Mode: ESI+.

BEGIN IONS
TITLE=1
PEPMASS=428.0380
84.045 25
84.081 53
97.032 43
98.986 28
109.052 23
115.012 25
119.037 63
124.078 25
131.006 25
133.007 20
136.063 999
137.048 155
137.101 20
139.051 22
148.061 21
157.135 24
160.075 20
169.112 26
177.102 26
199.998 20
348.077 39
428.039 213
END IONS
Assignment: Tentatively Adenosine 3',5'-diphosphate, Nc1ncnc2c1ncn2C1OC(COP(=O)(O)O)C(OP(=O)(O)O)C1O or a related isomer (C10H15N5O10P2, [M+H]+). It comes off at 1.2 min.
Peaks: m/z 84.081 C5H10N+ | m/z 428.039 precursor
Chance of each structure for C10H15N5O10P2 [M+H]+: Adenosine 3',5'-diphosphate, Nc1ncnc2c1ncn2C1OC(COP(=O)(O)O)C(OP(=O)(O)O)C1O 0.11 | Adenosine 5'-diphosphate, Nc1ncnc2c1ncn2C1OC(COP(=O)(O)OP(=O)(O)O)C(O)C1O 0.06 | adenosine-2'-5'-diphosphate, Nc1ncnc2c1ncn2C1OC(COP(=O)(O)O)C(O)C1OP(=O)(O)O 0.06 | Nc1ncnc2c1ncn2C1OC(C(O)P(=O)(O)OP(=O)(O)O)C(O)C1O 0.04 | Nc1ncnc2c1ncn2C1(P(=O)(O)O)OC(COP(=O)(O)O)C(O)C1O 0.03 | other 0.70

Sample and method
Sample origin: Mus musculus
MS platform: maXis
Material: heart tissue
Health: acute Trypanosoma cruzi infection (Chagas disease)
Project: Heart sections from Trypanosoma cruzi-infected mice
